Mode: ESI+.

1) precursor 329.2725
95.0857 280, 97.0644 329, 97.0998 561 "C7H13+", 105.0671 240, 107.0855 441 "C8H11+", 109.1008 858 "C8H13+", 111.0833 352, 115.0748 288, 121.1012 1891 "C9H13+", 123.0789 304, 123.1163 2268 "C9H15+", 125.0936 329, 135.1162 2284 "C10H15+", 136.1194 505, 137.1337 705, 139.1116 721 "C9H15O+", 141.1272 401 "C9H17O+", 149.1314 1315 "C11H17+", 153.1275 449 "C10H17O+", 157.1195 256, 163.1484 809 "C12H19+", 165.1691 296, 167.1408 320, 177.1623 248, 181.1570 497 "C12H21O+", 214.1913 345, 219.2106 6489 "C16H27+", 220.2143 1074, 237.2207 10000 "C16H29O+", 238.2223 1691, 255.2325 705 "C16H31O2+", 256.2345 529, 286.2846 272, 311.2584 5815 "C19H35O3+", 312.2611 1490, 329.2695 361 "precursor"
Assignment: Likely the lipid MG 16:1 (C19H36O4, [M+H]+). RT = 6.7 min

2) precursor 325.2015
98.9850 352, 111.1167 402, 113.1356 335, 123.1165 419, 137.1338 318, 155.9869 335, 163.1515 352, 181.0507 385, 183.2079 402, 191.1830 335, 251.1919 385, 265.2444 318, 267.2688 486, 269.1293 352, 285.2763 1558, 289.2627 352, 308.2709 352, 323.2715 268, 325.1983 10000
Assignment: Ion formula C16H30NaO5+; adduct and structure open. Another ion of the same compound would help confirm this. RT = 6.7 min

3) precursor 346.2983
91.0551 400 "C7H7+", 95.0853 720 "C7H11+", 97.0630 816 "C6H9O+", 98.0594 448, 107.0860 800 "C8H11+", 111.0803 1120 "C7H11O+", 115.0745 656 "C6H11O2+", 121.1013 4209 "C9H13+", 123.1172 1040 "C9H15+", 125.0948 544 "C8H13O+", 129.1332 384, 135.1163 2080 "C10H15+", 137.1313 1168 "C10H17+", 149.1326 896 "C11H17+", 151.1457 560 "C11H19+", 163.1501 880, 171.1373 640 "C10H19O2+", 195.1740 608, 202.1221 416, 215.1407 448, 219.2105 10000 "C16H27+", 220.2114 2064, 230.1343 1088, 237.2202 9858 "C16H29O+", 238.2264 2336, 239.2218 592, 255.2314 1760 "C16H31O2+", 256.2350 480, 293.1841 512, 307.2175 400, 311.2568 7183 "C19H35O3+", 312.2647 1664, 313.2704 464, 329.1955 480, 329.2690 1936 "C19H37O4+", 330.2701 448
Assignment: C19H40NO4+; most likely C19H36O4 as [M+NH4]+. No structure assigned. Likely class: Glycerolipids. RT = 6.7 min

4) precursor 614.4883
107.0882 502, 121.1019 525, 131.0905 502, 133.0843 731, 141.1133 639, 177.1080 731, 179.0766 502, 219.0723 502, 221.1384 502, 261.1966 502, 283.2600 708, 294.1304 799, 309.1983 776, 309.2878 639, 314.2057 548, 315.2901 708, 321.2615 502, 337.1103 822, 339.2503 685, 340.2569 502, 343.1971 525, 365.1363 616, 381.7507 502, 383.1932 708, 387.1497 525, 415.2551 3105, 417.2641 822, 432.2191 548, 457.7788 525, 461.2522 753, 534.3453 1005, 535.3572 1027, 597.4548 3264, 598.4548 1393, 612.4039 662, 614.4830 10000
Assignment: Ion formula probably C31H68NO10+. A better scan would help confirm this. RT = 6.8 min

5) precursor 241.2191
93.0694 695 "C7H9+", 95.0861 1620 "C7H11+", 97.0647 1252 "C6H9O+", 97.1023 1093 "C7H13+", 107.0852 981 "C8H11+", 109.1005 1908 "C8H13+", 111.0801 886 "C7H11O+", 111.1164 1804 "C8H15+", 113.0951 591 "C7H13O+", 115.0759 934 "C6H11O2+", 121.1014 2617 "C9H13+", 123.1170 1500 "C9H15+", 125.0960 2202 "C8H13O+", 125.1346 511, 126.0993 375, 129.0890 463 "C7H13O2+", 135.1173 5938, 136.1226 630, 137.1328 654 "C10H17+", 139.1123 2274 "C9H15O+", 143.1071 439 "C8H15O2+", 149.1325 4438, 150.1378 415, 153.1270 2810 "C10H17O+", 157.1236 423, 163.1478 1110 "C12H19+", 164.1508 423, 167.1430 2202 "C11H19O+", 171.1350 479 "C10H19O2+", 181.1575 1293 "C12H21O+", 181.1955 1069 "C13H25+", 185.1567 535, 205.1945 10000 "C15H25+", 206.1984 974, 223.2059 4636 "C15H27O+", 224.2073 1493
Assignment: C15H29O2+; most likely C15H28O2 as [M+H]+. No structure assigned. RT = 6.8 min

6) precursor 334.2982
94.0728 690, 95.0885 909, 97.0991 596 "C7H13+", 105.0353 659, 109.1001 2727 "C8H13+", 110.1067 627, 111.1175 753 "C8H15+", 123.1209 784, 125.1318 721 "C9H17+", 133.0898 659, 137.1316 1254 "C10H17+", 148.9976 784, 149.0605 1881, 150.0614 753, 151.0998 784, 151.1467 784 "C11H19+", 152.1005 721, 175.1422 627, 205.1323 847, 207.2070 1348, 224.1359 753, 225.2212 7964 "C15H29O+", 225.2804 847, 226.2235 4014, 243.2311 1975 "C15H31O2+", 261.2337 815, 263.1666 753, 299.2577 10000 "C18H35O3+", 300.2628 3040, 301.2186 627, 315.1684 627, 316.2317 627, 317.2677 1630 "C18H37O4+", 318.2661 627, 323.7355 941, 326.7078 659
Assignment: A weak lead: MG 15:0, C18H36O4, [M+NH4]+. A better scan would help confirm this. RT = 6.9 min

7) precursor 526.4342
107.0828 1708, 119.0870 1490, 121.1017 994 "C9H13+", 125.0972 1615 "C8H13O+", 133.0897 1335, 134.0901 1149, 135.1172 1460 "C10H15+", 142.0983 994, 143.1064 2174 "C8H15O2+", 147.1154 1428 "C11H15+", 177.1108 2856, 177.1599 1305, 185.1353 1428, 191.1444 1025, 209.1546 963 "C13H21O2+", 221.1406 1863, 223.1650 994, 275.1263 994, 275.1976 2949 "C18H27O2+", 276.2039 1460, 315.2925 2267, 327.1987 5996 "C14H31O8+", 328.2080 1740, 371.2561 1646, 397.2738 1770 "C19H41O8+", 411.2438 994, 413.2657 1802, 443.3448 1305, 444.3276 1149, 453.2925 1149, 455.3617 1025, 469.2882 1087, 475.3676 994, 509.4051 10000 "C27H57O8+", 510.4084 3074, 526.4312 8760 "precursor"
Assignment: C27H60NO8+; most likely C27H56O8 as [M+NH4]+. No structure assigned. A better scan would help confirm this. RT = 6.9 min.
Structure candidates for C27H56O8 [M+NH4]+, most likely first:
  CCCCCCCCCCCCCOCCOCCOCCOCCOCCOCCOCCO: 16%
  CC(C)CCCCCCCCCCOCCOCCOCCOCCOCCOCCOCCO: 12%
  not listed: 72%

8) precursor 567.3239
105.0740 222, 109.0681 222, 111.0161 262, 127.0766 222, 138.9816 232, 154.1004 222, 163.1515 242, 183.2159 232, 196.0044 222, 199.1230 273, 211.2066 242, 213.1594 222, 216.1422 232, 234.1997 222, 281.2506 303, 282.1266 706, 294.1216 242, 308.1382 252, 309.1826 414, 313.2827 242, 339.2263 232, 339.7507 232, 465.3857 273, 467.3958 232, 482.4066 474, 487.3592 10000 "C25H52NaO7+", 488.3642 2705, 489.3607 717, 497.3593 303, 546.3564 484, 549.3738 273, 551.3635 262, 553.4287 1019, 554.4336 303, 564.3768 343, 565.3709 646
Assignment: [M+Na]+ of C25H52O10S; a weak lead is CCCCCCCCCCCCCOCCOCCOCCOCCOCCOCCOS(=O)(=O)O or something close to it. Likely class: Organic sulfuric acids and derivatives. RT = 7.0 min.
Structure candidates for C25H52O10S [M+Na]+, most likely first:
  CCCCCCCCCCCCCOCCOCCOCCOCCOCCOCCOS(=O)(=O)O: 59%
  not listed: 41%

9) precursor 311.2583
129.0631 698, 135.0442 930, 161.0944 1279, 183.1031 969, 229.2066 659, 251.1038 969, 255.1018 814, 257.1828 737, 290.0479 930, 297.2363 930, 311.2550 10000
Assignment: Ion formula probably C19H35O3+. RT = 7.0 min

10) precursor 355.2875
105.0754 834, 107.0868 1181 "C8H11+", 109.1026 1980, 119.0851 903 "C9H11+", 123.1154 1042 "C9H15+", 125.1322 730 "C9H17+", 129.1493 1007, 133.1015 2570 "C10H13+", 134.0987 764, 135.1215 1007, 137.1320 764 "C10H17+", 138.1393 730, 142.0763 730, 147.1153 1390 "C11H15+", 149.1322 2536 "C11H17+", 151.1068 903, 155.1427 1147 "C10H19O+", 161.1334 1910 "C12H17+", 163.1162 730, 165.1609 1250 "C12H21+", 179.1759 2500, 181.1686 764, 203.1893 1042, 204.1882 834, 211.1385 834, 219.2166 903, 221.2258 799 "C16H29+", 245.2264 8441 "C18H29+", 246.2295 2154, 255.1782 799, 263.2366 10000 "C18H31O+", 264.2401 2084, 297.1096 764, 313.2867 1181, 337.2726 1216 "C21H37O3+", 338.2819 1285
Assignment: A weak lead: MG 18:2, C21H38O4, [M+H]+. RT = 7.0 min

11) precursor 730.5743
102.0687 444, 115.1112 1705 "C7H15O+", 123.0458 409, 125.0831 409, 155.0992 462, 164.1053 391 "C10H14NO+", 171.1007 426 "C9H15O3+", 173.1535 2310 "C10H21O2+", 175.1345 693, 175.1580 781, 209.0922 479, 210.1140 409, 211.0199 426, 217.1900 409, 231.1974 1990, 232.2040 515 "C16H26N+", 233.1817 444, 243.1505 462, 247.1816 764, 261.1258 444 "C19H17O+", 291.2260 622, 311.1940 568, 347.2855 551, 359.1419 426, 367.3111 409, 381.2340 444, 385.7855 462, 402.8036 426, 405.3173 640, 407.2941 479, 443.2918 426, 504.2112 462, 713.5290 977 "C37H77O12+", 714.5419 640, 726.9587 409, 730.5663 10000 "precursor"
Assignment: Ion formula probably C37H80NO12+. Another ion of the same compound would help confirm this. RT = 7.2 min

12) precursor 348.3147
95.0857 437 "C7H11+", 109.0996 292, 111.1169 243, 123.1173 405 "C9H15+", 127.1469 202, 137.1323 239, 138.1384 215, 151.1483 263, 221.2258 522 "C16H29+", 239.2372 7134 "C16H31O+", 240.2399 1490, 257.2484 1033 "C16H33O2+", 258.2503 373, 313.2734 10000 "C19H37O3+", 314.2752 2317, 315.2831 389, 331.2826 628 "C19H39O4+"
Assignment: A weak lead: MG 16:0, C19H38O4, [M+NH4]+. RT = 7.2 min

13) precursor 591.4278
107.0465 283, 109.1021 275, 133.0955 259, 151.1458 204, 157.1000 416 "C12H13+", 184.1295 220, 185.1335 204, 203.1467 204, 211.1544 251, 245.1598 212, 270.1989 235, 271.2040 251, 275.2675 212, 292.8377 204, 300.2016 220, 301.2138 2073 "C20H29O2+", 302.2175 809, 304.2613 518, 313.1764 235, 369.2915 793, 370.2986 424, 411.3621 10000 "C29H47O+", 412.3678 2803, 413.3672 479, 414.3594 204, 429.3715 1154 "C29H49O2+", 430.3755 298, 449.2549 385, 450.2619 283, 528.3279 235, 588.4534 306, 589.3724 322, 591.4224 1609 "precursor"
Assignment: C35H59O7+; most likely C35H58O7 as [M+H]+. No structure assigned. RT = 7.2 min.
Structure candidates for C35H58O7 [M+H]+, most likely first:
  CCC(CCC(C)C1CCC2C3C(=O)C=C4CC(OC5OC(CO)C(O)C(O)C5O)CCC4(C)C3CCC12C)C(C)C: 45%
  not listed: 55%

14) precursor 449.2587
189.1651 204, 281.2475 1216 "C18H33O2+", 282.2485 270, 369.2416 228, 369.2968 10000 "C20H42NaO4+", 370.3000 1378, 371.3031 527, 431.3421 210
Assignment: [M+Na]+ of C20H42O7S; a weak lead is 2-[2-(2-tetradecoxyethoxy)ethoxy]ethyl hydrogen sulfate, CCCCCCCCCCCCCCOCCOCCOCCOS(=O)(=O)O or something close to it. Likely class: Organic sulfuric acids and derivatives. RT = 7.2 min.
Structure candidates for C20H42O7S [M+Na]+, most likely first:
  2-[2-(2-tetradecoxyethoxy)ethoxy]ethyl hydrogen sulfate, CCCCCCCCCCCCCCOCCOCCOCCOS(=O)(=O)O: 53%
  not listed: 47%

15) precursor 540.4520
111.0433 255, 117.0941 266, 125.0964 347, 125.1320 296, 127.1483 357, 128.0646 266, 133.0857 1655, 136.0835 266, 141.0896 470 "C8H13O2+", 144.1095 255, 177.1122 1429, 221.1372 296, 241.2501 409 "C16H33O+", 265.1704 388, 283.1779 378, 283.2628 634 "C18H35O2+", 285.2792 837 "C18H37O2+", 286.2825 378, 327.2013 2032 "C14H31O8+", 328.2045 480, 329.3065 725, 330.3112 286, 413.3235 4678, 414.3256 1492, 415.3287 450, 429.3056 286, 493.2792 1144, 494.2749 388, 495.2822 296, 501.3446 368, 506.3536 286, 523.4196 10000 "C28H59O8+", 524.4242 3523, 525.4249 511, 538.4430 266, 540.4457 8408
Assignment: Ion formula probably C28H62NO8+. A better scan would help confirm this. RT = 7.3 min.
Structure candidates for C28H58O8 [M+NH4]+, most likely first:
  CCCCCCCCCCCCCCOCCOCCOCCOCCOCCOCCOCCO: 32%
  not listed: 68%

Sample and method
Sample origin: Homo sapiens
Acquired on: maXis
Sample metadata: material: skin swab
Study: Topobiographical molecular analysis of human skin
